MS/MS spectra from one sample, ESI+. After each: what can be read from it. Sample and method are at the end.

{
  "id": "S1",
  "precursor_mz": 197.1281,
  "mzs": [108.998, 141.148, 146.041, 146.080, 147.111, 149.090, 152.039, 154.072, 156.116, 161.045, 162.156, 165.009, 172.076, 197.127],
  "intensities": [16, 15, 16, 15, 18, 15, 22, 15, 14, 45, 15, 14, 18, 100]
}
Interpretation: No annotation. RT 2.4 min.

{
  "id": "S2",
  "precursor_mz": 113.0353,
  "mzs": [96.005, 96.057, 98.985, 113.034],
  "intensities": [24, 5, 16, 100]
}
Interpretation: Ion formula C4H5N2O2+; adduct and structure open. A better scan would help confirm this. RT 0.3 min.

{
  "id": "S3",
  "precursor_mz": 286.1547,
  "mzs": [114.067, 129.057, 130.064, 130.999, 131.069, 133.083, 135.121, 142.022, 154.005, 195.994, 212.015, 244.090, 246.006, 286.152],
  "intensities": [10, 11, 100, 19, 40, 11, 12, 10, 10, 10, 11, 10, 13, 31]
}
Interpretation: Ion C16H20N3O2+, likely [M+H]+ of C16H19N3O2; structure open. A better scan would help confirm this. RT 4.3 min.
Peak assignments: 114.067 C4H8N3O+; 130.064 C9H8N+; 286.152 C16H20N3O2+ (precursor)

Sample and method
Source given for the study: mixed oral bacterial isolates
MS platform: maXis
Material: biofilm extract
Project: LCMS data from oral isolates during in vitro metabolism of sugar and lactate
Tags: oral bacteria
